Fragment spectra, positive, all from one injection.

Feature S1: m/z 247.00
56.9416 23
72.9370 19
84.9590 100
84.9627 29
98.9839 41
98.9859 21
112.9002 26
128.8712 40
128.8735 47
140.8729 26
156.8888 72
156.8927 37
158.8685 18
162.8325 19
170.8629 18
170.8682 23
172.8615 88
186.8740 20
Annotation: Likely inorganic or metal-containing ion. Retention time: 23.2 min.

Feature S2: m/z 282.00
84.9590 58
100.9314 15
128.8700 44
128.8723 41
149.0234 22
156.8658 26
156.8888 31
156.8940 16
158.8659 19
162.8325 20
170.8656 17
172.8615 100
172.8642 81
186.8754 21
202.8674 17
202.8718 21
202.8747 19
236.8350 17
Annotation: Likely inorganic or metal-containing ion. Retention time: 23.2 min.

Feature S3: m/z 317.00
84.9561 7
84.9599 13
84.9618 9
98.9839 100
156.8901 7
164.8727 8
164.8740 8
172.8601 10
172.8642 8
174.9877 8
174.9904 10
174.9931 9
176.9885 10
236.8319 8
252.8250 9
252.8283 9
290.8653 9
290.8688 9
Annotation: Likely inorganic or metal-containing ion. Retention time: 23.2 min.

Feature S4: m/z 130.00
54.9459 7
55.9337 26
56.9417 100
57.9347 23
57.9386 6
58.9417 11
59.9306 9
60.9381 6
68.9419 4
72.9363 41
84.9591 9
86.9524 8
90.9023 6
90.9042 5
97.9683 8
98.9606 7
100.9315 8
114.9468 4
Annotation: Likely inorganic or metal-containing ion. Retention time: 23.2 min.

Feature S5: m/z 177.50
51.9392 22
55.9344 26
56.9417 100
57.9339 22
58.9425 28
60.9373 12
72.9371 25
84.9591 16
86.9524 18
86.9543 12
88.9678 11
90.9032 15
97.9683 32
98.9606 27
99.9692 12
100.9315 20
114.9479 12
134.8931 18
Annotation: Likely inorganic or metal-containing ion. Retention time: 23.2 min.

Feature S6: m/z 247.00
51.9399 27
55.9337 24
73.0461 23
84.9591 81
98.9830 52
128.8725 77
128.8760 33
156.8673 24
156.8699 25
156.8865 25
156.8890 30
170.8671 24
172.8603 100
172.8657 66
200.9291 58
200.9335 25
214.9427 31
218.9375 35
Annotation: Likely inorganic or metal-containing ion. Retention time: 23.2 min.

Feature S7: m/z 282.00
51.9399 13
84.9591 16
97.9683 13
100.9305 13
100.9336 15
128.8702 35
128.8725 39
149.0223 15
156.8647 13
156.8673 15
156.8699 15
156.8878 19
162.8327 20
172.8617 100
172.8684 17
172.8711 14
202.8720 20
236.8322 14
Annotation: Likely inorganic or metal-containing ion. Retention time: 23.2 min.

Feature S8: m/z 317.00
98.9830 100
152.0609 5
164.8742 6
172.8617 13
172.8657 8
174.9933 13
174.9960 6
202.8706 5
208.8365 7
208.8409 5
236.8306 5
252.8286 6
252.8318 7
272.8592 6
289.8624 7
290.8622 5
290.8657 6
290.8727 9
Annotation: Likely inorganic or metal-containing ion. Retention time: 23.2 min.

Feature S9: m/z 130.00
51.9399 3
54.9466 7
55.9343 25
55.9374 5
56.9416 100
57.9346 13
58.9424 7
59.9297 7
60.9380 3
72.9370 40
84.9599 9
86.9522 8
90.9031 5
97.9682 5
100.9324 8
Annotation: Likely inorganic or metal-containing ion. Retention time: 23.2 min.

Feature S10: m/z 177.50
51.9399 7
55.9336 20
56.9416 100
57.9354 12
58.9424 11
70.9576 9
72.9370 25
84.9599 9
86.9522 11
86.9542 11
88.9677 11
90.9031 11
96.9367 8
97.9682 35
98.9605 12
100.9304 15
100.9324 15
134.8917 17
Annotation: Likely inorganic or metal-containing ion. Retention time: 23.2 min.

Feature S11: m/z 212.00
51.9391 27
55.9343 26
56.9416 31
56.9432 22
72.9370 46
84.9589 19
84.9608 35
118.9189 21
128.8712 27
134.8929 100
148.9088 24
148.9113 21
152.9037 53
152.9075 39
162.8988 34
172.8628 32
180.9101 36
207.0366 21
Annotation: Likely inorganic or metal-containing ion. Retention time: 23.2 min.

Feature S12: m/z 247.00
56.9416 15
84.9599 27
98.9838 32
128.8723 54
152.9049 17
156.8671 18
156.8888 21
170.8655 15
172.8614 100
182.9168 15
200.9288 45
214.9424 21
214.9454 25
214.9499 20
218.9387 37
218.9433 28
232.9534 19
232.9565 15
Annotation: Likely inorganic or metal-containing ion. Retention time: 23.2 min.

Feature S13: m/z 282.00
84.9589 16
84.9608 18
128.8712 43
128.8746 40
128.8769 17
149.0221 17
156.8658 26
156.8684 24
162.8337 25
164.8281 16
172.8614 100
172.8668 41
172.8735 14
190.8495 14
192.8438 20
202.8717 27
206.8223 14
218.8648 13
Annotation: Likely inorganic or metal-containing ion. Retention time: 23.2 min.

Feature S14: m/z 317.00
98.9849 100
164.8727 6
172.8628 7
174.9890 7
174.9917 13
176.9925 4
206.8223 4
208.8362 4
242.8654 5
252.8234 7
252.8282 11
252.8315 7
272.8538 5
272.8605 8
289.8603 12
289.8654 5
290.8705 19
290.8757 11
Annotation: Likely inorganic or metal-containing ion. Retention time: 23.2 min.

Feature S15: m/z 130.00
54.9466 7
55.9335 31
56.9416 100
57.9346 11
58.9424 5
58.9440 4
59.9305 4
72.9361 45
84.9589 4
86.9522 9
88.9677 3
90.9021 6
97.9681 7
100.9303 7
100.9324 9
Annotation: Likely inorganic or metal-containing ion. Retention time: 23.2 min.

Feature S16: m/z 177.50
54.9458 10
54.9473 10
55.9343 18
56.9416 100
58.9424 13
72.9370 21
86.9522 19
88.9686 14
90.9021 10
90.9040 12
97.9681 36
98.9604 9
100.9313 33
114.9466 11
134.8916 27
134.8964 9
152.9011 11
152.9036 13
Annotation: Likely inorganic or metal-containing ion. Retention time: 23.2 min.

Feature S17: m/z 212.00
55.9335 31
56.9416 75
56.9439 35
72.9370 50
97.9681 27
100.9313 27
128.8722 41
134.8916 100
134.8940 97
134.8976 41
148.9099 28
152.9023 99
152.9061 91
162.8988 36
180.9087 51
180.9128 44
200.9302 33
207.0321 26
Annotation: Likely inorganic or metal-containing ion. Retention time: 23.2 min.

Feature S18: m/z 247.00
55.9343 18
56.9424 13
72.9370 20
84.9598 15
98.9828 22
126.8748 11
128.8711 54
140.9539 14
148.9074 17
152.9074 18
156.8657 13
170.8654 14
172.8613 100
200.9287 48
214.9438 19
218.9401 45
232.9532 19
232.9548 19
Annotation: Likely inorganic or metal-containing ion. Retention time: 23.2 min.

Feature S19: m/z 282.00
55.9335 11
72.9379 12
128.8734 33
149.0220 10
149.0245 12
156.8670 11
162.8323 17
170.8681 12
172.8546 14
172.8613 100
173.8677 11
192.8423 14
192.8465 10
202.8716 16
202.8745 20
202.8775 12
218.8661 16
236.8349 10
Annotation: Likely inorganic or metal-containing ion. Retention time: 23.2 min.

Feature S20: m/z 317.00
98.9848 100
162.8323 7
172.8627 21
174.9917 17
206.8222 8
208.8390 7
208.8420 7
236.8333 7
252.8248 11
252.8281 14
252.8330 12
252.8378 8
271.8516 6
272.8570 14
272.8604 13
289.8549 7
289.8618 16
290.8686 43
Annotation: Likely inorganic or metal-containing ion. Retention time: 23.2 min.

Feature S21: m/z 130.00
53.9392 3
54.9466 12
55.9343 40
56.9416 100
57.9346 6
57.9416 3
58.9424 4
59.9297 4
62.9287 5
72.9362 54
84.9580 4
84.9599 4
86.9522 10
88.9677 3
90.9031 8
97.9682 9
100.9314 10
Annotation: Likely inorganic or metal-containing ion. Retention time: 23.2 min.

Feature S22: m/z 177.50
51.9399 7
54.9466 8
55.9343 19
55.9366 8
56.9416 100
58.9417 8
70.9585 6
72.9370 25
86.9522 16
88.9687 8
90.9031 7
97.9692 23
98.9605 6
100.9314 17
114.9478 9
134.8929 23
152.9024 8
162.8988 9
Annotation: Likely inorganic or metal-containing ion. Retention time: 23.2 min.

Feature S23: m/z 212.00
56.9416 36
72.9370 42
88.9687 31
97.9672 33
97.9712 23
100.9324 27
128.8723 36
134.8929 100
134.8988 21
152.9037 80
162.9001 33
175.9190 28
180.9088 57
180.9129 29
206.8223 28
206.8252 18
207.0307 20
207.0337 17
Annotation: Likely inorganic or metal-containing ion. Retention time: 23.2 min.

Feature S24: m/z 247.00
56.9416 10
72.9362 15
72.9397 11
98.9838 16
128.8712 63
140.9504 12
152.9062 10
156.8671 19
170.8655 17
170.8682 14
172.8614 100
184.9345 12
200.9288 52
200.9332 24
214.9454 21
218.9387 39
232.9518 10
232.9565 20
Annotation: Likely inorganic or metal-containing ion. Retention time: 23.2 min.

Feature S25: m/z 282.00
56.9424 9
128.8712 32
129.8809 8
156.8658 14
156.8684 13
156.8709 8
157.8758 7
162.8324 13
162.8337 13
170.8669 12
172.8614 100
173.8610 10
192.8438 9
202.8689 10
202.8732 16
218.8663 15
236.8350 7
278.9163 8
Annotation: Likely inorganic or metal-containing ion. Retention time: 23.2 min.

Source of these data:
Run type: blank
Method: in-house method, reversed-phase LC-HRMS
Repository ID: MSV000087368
